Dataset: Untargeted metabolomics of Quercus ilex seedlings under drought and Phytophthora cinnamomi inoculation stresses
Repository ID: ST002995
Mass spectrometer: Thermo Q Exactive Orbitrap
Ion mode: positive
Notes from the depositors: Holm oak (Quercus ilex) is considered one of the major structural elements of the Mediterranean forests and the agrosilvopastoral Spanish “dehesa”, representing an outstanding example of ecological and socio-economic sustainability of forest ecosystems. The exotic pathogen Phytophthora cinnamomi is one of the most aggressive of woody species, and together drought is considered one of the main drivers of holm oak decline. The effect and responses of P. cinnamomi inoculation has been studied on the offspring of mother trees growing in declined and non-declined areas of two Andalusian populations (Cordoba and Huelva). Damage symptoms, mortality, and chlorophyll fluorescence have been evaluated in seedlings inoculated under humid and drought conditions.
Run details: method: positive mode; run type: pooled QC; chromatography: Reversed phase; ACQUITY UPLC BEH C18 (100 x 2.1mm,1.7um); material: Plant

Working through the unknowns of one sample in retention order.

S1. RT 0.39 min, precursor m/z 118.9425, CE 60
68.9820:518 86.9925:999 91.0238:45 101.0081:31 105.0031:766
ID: Probably not a sample metabolite as such: iron adduct ion, FeCH3O3+. This scan alone may not settle the call. Confidence 0.95. The spectrum may be mixed.

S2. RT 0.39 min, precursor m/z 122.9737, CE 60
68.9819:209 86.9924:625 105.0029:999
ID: Reads as inorganic or metal-containing ion. This scan alone may not settle the call. Confidence 0.78. The spectrum may be mixed.

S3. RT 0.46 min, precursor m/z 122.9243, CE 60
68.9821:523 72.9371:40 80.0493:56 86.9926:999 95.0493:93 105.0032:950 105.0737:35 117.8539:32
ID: Unknown.

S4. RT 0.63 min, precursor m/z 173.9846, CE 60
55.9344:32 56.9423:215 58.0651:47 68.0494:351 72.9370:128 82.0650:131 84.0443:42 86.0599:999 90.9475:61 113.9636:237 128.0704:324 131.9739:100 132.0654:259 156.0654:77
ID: Unknown. The spectrum may be mixed.

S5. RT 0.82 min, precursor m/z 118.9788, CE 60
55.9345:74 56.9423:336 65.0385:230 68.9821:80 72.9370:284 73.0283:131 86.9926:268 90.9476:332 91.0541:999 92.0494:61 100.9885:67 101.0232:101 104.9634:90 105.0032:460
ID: Neutral losses: C2H4 to 90.9476. The spectrum may be mixed.

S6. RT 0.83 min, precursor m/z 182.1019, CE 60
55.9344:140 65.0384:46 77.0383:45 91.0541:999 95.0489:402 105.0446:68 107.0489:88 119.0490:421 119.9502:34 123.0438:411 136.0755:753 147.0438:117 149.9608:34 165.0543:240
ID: Tentative composition C6H16NO5+. This ion alone may not settle the call. Some main peaks are unassigned, so the spectrum may be mixed. The spectrum may be mixed.

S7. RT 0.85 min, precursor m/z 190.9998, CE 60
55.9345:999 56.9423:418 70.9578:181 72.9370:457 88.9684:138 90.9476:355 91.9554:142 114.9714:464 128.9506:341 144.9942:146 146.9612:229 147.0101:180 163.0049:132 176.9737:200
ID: Reads as inorganic or metal-containing ion. Confidence 0.80.

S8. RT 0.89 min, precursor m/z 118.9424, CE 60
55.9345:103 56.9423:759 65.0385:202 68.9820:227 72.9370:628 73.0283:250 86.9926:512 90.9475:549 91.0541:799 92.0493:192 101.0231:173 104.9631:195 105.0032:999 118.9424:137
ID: Reads as inorganic or metal-containing ion. This scan alone may not settle the call. Confidence 0.78. The spectrum may be mixed.

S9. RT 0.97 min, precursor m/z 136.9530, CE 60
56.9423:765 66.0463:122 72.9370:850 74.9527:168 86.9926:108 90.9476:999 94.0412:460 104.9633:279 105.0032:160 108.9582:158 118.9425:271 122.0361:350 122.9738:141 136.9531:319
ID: Reads as inorganic or metal-containing ion. Confidence 0.80. The spectrum may be mixed.

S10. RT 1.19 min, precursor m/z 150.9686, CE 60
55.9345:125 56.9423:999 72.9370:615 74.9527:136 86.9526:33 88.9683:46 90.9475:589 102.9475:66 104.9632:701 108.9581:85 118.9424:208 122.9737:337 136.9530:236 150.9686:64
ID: Reads as inorganic or metal-containing ion. Confidence 0.80.

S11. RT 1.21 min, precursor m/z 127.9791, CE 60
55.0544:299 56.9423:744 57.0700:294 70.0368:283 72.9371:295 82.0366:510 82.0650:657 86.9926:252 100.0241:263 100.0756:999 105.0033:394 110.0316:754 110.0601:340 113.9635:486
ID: Not annotated.

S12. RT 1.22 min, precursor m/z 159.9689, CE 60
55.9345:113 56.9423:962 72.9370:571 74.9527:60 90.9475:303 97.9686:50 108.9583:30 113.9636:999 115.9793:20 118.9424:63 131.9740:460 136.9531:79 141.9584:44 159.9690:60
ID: Reads as inorganic or metal-containing ion. Confidence 0.80.

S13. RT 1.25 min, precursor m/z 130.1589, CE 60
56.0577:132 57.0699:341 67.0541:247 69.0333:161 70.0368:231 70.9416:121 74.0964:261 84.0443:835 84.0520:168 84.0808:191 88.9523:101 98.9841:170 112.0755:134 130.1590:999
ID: Tentative composition C8H20N+. Some main peaks are unassigned, so the spectrum may be mixed. The spectrum may be mixed.

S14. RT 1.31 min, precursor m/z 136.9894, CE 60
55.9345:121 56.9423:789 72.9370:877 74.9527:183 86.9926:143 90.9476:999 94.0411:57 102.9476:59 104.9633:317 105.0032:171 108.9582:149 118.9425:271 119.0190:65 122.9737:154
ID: Reads as inorganic or metal-containing ion. Confidence 0.80. The spectrum may be mixed.

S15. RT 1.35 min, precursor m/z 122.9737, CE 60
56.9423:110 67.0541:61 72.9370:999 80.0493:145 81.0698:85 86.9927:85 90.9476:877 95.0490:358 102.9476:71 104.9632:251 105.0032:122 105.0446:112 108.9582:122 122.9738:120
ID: Reads as inorganic or metal-containing ion. Confidence 0.80.
